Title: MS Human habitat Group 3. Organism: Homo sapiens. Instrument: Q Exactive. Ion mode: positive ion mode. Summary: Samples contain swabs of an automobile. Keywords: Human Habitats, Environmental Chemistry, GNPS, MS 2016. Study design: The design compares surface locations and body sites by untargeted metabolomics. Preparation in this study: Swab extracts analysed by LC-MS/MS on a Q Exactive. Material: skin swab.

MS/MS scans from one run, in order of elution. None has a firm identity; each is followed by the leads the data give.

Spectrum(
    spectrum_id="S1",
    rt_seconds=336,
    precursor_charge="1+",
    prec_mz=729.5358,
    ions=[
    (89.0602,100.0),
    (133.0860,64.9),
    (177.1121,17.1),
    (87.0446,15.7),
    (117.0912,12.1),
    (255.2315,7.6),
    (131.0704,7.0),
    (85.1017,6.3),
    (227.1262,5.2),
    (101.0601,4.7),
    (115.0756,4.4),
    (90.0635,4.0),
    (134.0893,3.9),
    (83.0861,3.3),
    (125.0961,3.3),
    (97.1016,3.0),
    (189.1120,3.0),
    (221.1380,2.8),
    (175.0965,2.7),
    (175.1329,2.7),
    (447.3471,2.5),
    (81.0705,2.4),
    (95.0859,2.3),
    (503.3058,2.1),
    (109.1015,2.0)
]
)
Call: Tentative composition C37H77O13+. Likely class: Organooxygen compounds. (p = 0.82).
Assigned peaks: m/z 85.1017 C6H13+; m/z 87.0446 C4H7O2+; m/z 89.0602 C4H9O2+; m/z 101.0601 C5H9O2+; m/z 115.0756 C6H11O2+; m/z 117.0912 C6H13O2+; m/z 131.0704 C6H11O3+; m/z 177.1121 C8H17O4+; m/z 255.2315 C16H31O2+

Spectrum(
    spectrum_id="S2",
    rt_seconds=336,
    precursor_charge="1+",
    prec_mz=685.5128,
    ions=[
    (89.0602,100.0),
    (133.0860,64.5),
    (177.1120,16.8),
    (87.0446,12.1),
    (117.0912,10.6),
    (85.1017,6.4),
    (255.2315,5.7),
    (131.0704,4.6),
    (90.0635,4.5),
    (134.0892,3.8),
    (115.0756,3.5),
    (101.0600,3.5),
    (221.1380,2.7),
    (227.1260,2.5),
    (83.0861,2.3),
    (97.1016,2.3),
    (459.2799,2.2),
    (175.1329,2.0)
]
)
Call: By mass alone: 117.0912 C6H13O2+, 89.0602 C4H9O2+, 87.0446 C4H7O2+, 85.1017 C6H13+. Possible markers: 89.0602 (polyethylene glycol unit).

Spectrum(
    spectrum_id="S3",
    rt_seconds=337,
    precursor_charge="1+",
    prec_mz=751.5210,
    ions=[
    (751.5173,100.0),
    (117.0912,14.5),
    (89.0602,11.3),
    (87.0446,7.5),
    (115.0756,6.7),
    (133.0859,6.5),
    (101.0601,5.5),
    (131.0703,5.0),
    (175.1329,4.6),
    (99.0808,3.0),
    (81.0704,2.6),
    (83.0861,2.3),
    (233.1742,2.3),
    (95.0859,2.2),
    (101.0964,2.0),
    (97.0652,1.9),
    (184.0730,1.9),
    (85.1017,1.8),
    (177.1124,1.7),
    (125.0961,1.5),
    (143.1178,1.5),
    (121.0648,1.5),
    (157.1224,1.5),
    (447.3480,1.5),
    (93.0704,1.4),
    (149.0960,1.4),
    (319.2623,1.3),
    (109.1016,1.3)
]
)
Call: Ranked ion formulas (unconfirmed): C39H75O13+ (97% of fragment height). By mass alone: 117.0912 C6H13O2+, 115.0756 C6H11O2+, 109.1016 C8H13+, 101.0964 C6H13O+, 101.0601 C5H9O2+, 99.0808 C6H11O+, 97.0652 C6H9O+, 95.0859 C7H11+, 93.0704 C7H9+, 89.0602 C4H9O2+, 87.0446 C4H7O2+, 85.1017 C6H13+, 83.0861 C6H11+, 81.0704 C6H9+. Possible markers: 89.0602 (polyethylene glycol unit).

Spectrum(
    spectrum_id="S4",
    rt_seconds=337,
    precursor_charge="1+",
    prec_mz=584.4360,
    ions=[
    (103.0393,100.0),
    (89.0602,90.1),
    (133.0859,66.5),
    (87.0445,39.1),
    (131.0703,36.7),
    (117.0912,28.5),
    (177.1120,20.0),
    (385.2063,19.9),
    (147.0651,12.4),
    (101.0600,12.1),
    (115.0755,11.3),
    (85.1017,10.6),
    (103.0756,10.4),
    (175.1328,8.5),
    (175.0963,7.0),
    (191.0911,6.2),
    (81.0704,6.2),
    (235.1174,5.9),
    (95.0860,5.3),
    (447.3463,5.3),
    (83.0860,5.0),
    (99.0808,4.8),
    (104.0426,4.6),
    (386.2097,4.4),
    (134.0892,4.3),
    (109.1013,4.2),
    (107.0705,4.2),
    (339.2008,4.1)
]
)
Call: [M+NH4]+ of C29H58O10; a weak lead is CCCCCCCCCCCCCOCCOCCOCCOCCOCCOCCOCCOCC(=O)O or something close to it. Likely class: Carboxylic acids and derivatives. (p = 0.50).
Assigned peaks: m/z 81.0704 C6H9+; m/z 83.0860 C6H11+; m/z 85.1017 C6H13+; m/z 87.0445 C4H7O2+; m/z 89.0602 C4H9O2+; m/z 95.0860 C7H11+; m/z 99.0808 C6H11O+; m/z 101.0600 C5H9O2+; m/z 103.0393 C4H7O3+; m/z 103.0756 C5H11O2+; m/z 107.0705 C4H11O3+; m/z 109.1013 C8H13+; m/z 115.0755 C6H11O2+; m/z 117.0912 C6H13O2+; m/z 131.0703 C6H11O3+; m/z 147.0651 C6H11O4+; m/z 175.0963 C8H15O4+; m/z 175.1328 C9H19O3+; m/z 177.1120 C8H17O4+; m/z 191.0911 C8H15O5+; m/z 235.1174 C10H19O6+; m/z 339.2008 C15H31O8+; m/z 385.2063 C16H33O10+ loss of C13H29N
Structure candidates for C29H58O10 [M+NH4]+, most likely first: CCCCCCCCCCCCCOCCOCCOCCOCCOCCOCCOCCOCC(=O)O (41%); none of these (59%)

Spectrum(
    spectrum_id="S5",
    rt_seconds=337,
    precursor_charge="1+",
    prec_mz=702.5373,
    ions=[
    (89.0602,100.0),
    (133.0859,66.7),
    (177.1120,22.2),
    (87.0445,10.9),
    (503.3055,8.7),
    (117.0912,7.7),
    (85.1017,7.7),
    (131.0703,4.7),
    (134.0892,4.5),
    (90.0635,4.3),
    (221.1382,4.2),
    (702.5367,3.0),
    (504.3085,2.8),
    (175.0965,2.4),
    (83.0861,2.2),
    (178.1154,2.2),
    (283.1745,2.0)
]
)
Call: Tentative composition C35H76NO12+. (p = 0.58).
Assigned peaks: m/z 85.1017 C6H13+; m/z 87.0445 C4H7O2+; m/z 89.0602 C4H9O2+; m/z 117.0912 C6H13O2+; m/z 131.0703 C6H11O3+; m/z 177.1120 C8H17O4+; m/z 221.1382 C10H21O5+; m/z 503.3055 C22H47O12+ loss of C13H29N; m/z 702.5367 C35H76NO12+ precursor
Structure candidates for C35H72O12 [M+NH4]+, most likely first: CCCCCCCCCCCCCOCCOCCOCCOCCOCCOCCOCCOCCOCCOCCOCCO (41%); none of these (59%)

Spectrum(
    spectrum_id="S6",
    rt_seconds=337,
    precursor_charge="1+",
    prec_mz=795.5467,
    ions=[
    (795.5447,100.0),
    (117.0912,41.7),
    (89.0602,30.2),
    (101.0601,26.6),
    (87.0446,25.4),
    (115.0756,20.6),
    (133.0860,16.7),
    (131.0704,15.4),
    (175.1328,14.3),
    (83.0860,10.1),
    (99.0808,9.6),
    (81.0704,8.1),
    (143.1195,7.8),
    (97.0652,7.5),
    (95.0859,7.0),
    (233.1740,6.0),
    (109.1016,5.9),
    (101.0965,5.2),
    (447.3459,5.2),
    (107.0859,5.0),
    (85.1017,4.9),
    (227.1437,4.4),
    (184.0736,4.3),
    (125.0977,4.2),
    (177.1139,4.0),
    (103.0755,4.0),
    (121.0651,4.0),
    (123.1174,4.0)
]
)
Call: Tentative composition C39H80NaO14+. Another ion of the same compound would help confirm this. (p = 0.67).
Assigned peaks: m/z 81.0704 C6H9+; m/z 83.0860 C6H11+; m/z 85.1017 C6H13+; m/z 87.0446 C4H7O2+; m/z 89.0602 C4H9O2+; m/z 95.0859 C7H11+; m/z 97.0652 C6H9O+; m/z 99.0808 C6H11O+; m/z 101.0601 C5H9O2+; m/z 101.0965 C6H13O+; m/z 103.0755 C5H11O2+; m/z 107.0859 C8H11+; m/z 109.1016 C8H13+; m/z 115.0756 C6H11O2+; m/z 117.0912 C6H13O2+; m/z 121.0651 C8H9O+; m/z 123.1174 C9H15+; m/z 131.0704 C6H11O3+; m/z 175.1328 C9H19O3+; m/z 184.0736 C9H12O4+•; m/z 227.1437 C16H19O+; m/z 233.1740 C12H25O4+; m/z 795.5447 C39H80NaO14+ precursor

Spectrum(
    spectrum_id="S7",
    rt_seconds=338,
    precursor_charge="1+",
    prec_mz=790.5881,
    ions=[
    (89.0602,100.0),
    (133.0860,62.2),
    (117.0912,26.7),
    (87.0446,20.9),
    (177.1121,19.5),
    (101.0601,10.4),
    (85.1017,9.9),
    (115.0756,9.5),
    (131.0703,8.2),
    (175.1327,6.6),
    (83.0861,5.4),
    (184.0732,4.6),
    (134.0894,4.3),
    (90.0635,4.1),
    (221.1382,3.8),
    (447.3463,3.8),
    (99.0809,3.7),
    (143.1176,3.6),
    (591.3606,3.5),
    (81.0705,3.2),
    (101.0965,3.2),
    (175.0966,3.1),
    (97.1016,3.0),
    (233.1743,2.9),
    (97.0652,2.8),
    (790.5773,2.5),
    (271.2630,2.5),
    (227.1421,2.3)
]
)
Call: Ion C39H84NO14+, likely [M+NH4]+ of C39H80O14; structure open. (p = 0.81).
Assigned peaks: m/z 83.0861 C6H11+; m/z 85.1017 C6H13+; m/z 87.0446 C4H7O2+; m/z 89.0602 C4H9O2+; m/z 101.0601 C5H9O2+; m/z 115.0756 C6H11O2+; m/z 117.0912 C6H13O2+; m/z 131.0703 C6H11O3+; m/z 175.1327 C9H19O3+; m/z 177.1121 C8H17O4+
Structure candidates for C39H80O14 [M+NH4]+, most likely first: CCCCCCCCCCCCCOCCOCCOCCOCCOCCOCCOCCOCCOCCOCCOCCOCCOCCO (45%); CC(C)CCCCCCCCCCOCCOCCOCCOCCOCCOCCOCCOCCOCCOCCOCCOCCOCCO (5%); none of these (50%)

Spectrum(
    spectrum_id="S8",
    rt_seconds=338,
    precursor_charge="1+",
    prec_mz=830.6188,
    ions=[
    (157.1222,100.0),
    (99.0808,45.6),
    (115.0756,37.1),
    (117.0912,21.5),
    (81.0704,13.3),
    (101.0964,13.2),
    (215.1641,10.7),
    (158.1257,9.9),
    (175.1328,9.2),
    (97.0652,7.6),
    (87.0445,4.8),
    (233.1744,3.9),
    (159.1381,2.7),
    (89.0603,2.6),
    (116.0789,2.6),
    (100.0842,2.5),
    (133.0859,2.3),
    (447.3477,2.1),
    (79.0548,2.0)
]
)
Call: Tentative composition C42H88NO14+. (p = 0.63).
Assigned peaks: m/z 81.0704 C6H9+; m/z 87.0445 C4H7O2+; m/z 97.0652 C6H9O+; m/z 99.0808 C6H11O+; m/z 101.0964 C6H13O+; m/z 115.0756 C6H11O2+; m/z 117.0912 C6H13O2+; m/z 157.1222 C9H17O2+; m/z 175.1328 C9H19O3+; m/z 215.1641 C12H23O3+
Structure candidates for C42H84O14 [M+NH4]+, most likely first: C=CCOCC(C)OCC(C)OCC(C)OCC(C)OCC(C)OCC(C)OCC(C)OCC(C)OCC(C)OCC(C)OCC(C)OCC(C)OCC(C)O (in silico) (15%); none of these (85%)
